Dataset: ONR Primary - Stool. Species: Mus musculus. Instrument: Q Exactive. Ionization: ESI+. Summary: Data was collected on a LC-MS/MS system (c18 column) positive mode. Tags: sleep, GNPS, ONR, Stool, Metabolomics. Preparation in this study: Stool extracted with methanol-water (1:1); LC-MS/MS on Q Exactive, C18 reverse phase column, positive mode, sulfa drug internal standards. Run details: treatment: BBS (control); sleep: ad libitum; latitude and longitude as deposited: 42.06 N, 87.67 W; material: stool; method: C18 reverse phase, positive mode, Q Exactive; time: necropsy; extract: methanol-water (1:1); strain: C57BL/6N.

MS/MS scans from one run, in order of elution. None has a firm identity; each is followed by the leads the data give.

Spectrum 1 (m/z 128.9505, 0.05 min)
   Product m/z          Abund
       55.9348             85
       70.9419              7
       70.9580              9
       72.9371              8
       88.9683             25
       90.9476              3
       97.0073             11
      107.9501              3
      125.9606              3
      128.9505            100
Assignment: Reads as inorganic or metal-containing ion. Estimated probability 0.80.

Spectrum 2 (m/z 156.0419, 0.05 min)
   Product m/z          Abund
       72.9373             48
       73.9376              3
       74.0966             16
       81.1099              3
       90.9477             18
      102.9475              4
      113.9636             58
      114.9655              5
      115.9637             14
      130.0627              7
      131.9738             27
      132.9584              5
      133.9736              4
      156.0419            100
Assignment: Reads as inorganic or metal-containing ion. A better scan would help confirm this. Estimated probability 0.78.

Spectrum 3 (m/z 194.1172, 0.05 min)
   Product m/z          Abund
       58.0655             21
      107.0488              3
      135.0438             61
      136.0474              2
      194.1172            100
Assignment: Losses from the precursor: C3H9N to 135.0438. Tentatively (4-carboxyphenyl)methyl-trimethylazanium, C[N+](C)(C)Cc1ccc(C(=O)O)cc1 or a related isomer (C11H16NO2, [M]+). Estimated probability 0.52.
Chance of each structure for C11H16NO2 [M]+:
- 35% (4-carboxyphenyl)methyl-trimethylazanium, C[N+](C)(C)Cc1ccc(C(=O)O)cc1
- 6% (3-carboxyphenyl)methyl-trimethylazanium, C[N+](C)(C)Cc1cccc(C(=O)O)c1
- 59% something else

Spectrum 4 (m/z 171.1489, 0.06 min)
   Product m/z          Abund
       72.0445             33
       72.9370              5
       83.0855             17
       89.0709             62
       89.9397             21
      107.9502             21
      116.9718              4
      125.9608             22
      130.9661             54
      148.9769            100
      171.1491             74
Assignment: Ion formula probably C9H19N2O+. Much of the strong signal is not assigned to this ion.

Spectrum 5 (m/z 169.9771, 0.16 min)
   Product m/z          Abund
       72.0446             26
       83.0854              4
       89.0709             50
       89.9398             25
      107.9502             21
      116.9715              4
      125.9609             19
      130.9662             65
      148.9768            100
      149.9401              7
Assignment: Reads as inorganic or metal-containing ion. Estimated probability 0.80.

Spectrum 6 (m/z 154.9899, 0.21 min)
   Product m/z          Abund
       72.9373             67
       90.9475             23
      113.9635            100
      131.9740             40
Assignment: Reads as inorganic or metal-containing ion. Estimated probability 0.80.

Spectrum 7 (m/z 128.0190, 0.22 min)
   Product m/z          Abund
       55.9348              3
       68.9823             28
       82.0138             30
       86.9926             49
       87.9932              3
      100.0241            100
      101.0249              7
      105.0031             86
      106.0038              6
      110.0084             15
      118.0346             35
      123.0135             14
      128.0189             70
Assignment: Reads as magnesium adduct ion (MgC3H6NO3+). Estimated probability 0.73.

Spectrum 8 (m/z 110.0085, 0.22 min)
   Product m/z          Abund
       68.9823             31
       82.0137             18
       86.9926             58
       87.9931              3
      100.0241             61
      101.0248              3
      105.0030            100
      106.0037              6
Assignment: Reads as magnesium adduct ion (MgC3H4NO2+). Estimated probability 0.96.

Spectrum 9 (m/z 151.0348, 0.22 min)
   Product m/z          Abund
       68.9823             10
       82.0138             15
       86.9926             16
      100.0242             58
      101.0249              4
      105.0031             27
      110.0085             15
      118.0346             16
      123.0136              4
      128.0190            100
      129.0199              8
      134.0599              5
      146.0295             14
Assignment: Reads as magnesium adduct ion (MgC5H7N2O2+). Estimated probability 0.79.

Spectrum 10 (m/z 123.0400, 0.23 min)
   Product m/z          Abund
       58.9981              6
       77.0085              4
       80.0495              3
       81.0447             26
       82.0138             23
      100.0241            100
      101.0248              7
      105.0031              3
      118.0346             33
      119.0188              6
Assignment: Reads as magnesium adduct ion (MgC4H7N2O+). Estimated probability 0.89.

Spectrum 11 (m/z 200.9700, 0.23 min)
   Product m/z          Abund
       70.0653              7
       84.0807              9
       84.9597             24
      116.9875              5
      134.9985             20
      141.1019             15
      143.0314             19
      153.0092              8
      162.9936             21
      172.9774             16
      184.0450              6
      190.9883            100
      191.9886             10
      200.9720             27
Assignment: No confident formula. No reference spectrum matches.

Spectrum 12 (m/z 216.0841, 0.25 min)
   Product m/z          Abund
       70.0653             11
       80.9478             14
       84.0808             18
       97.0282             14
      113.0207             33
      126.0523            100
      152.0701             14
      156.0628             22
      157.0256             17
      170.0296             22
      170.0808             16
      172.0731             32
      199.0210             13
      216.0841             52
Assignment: Losses from the precursor: C2H4O2 to 156.0628. Ion formula probably C7H15NNaO5+. Estimated probability 0.53.

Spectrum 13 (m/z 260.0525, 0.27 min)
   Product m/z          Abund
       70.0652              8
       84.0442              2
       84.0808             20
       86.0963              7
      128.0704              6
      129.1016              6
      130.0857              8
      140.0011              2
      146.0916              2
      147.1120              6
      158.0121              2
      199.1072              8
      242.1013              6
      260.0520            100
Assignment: C8H15KNO6+; most likely C8H15NO6 as [M+K]+. No structure assigned. This ion alone may not settle the call. Estimated probability 0.72.

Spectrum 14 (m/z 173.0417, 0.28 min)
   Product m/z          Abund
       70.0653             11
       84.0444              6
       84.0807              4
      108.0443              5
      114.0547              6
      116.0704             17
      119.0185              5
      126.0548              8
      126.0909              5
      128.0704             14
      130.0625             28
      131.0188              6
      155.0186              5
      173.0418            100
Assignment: Small ions: 108.0443 C6H6NO+. No confident formula. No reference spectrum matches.

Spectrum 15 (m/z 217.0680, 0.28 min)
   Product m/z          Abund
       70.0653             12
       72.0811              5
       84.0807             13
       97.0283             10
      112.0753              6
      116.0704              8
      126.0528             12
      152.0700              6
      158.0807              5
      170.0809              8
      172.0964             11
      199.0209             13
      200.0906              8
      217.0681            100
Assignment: Small ions: 70.0653 C4H8N+. Possible markers: 70.0653 (proline immonium). No confident formula. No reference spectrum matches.
